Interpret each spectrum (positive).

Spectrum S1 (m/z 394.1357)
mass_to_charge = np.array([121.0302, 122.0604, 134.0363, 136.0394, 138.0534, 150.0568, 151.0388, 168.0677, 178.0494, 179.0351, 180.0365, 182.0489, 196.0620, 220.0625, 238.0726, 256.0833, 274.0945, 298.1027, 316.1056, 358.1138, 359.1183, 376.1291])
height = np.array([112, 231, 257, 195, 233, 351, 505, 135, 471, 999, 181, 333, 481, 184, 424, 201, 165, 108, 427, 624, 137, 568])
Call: Neutral losses: 2 H2O to 358.1138. Fragment formulas: 358.1138 C15H20NO9+, 196.0620 C9H10NO4+, 179.0351 C9H7O4+, 151.0388 C8H7O3+. Ion formula probably C15H24NO11+. Confidence 0.65. tR 39 s.
Structure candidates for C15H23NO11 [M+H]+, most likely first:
- CC(=O)NC(C(O)CC(=O)C(=O)O)C(O)C(O)C(COC(C)=O)OC(C)=O, p=15%
- CC(=O)NC1C(O)CC(O)(C(=O)O)OC1C(OC(C)=O)C(O)COC(C)=O, p=11%
- CC(=O)NC1C(O)CC(O)(C(=O)O)OC1C(O)C(COC(C)=O)OC(C)=O, p=9%
- something else, p=65%

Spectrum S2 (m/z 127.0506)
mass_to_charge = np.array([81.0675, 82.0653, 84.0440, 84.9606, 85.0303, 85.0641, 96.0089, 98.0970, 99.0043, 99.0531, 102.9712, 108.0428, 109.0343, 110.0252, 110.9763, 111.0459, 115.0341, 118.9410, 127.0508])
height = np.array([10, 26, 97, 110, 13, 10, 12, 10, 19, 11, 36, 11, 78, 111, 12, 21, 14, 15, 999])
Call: Neutral losses: NH3 to 110.0252, CH5N to 96.0089, HNCO to 84.0440. Ion C5H7N2O2+, likely [M+H]+ of C5H6N2O2; structure open. tR 42 s.

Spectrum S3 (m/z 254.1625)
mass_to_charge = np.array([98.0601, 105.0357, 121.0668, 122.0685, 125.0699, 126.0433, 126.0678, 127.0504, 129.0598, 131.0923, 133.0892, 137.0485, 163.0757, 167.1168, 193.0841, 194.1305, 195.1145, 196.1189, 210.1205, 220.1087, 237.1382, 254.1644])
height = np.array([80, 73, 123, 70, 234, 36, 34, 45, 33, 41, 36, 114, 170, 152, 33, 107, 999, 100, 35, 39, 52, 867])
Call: [M+H]+ of C11H19N5O2; a weak lead is Verpacamide A, NC(N)=NCCCC1NC(=O)C2CCCN2C1=O or something close to it. Likely class: Carboxylic acids and derivatives. This scan alone may not settle the call. Confidence 0.65. tR 42 s.
Structure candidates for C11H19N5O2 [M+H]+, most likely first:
- Verpacamide A, NC(N)=NCCCC1NC(=O)C2CCCN2C1=O, p=65%
- something else, p=35%

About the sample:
Organism or sample type: Homo sapiens
Instrument: maXis
Preparation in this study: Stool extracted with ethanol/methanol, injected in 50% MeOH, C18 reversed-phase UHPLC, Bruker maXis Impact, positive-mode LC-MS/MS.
Recent antibiotic use: <1 month
Clinical group: rotavirus vaccine non-responder
Extract: ethanol extraction
Material: stool
Project: CMI - UVA Fecal Metabolomics 10.11.2018
Tags: CMI, GNPS, Fecal, Metabolomics
MassIVE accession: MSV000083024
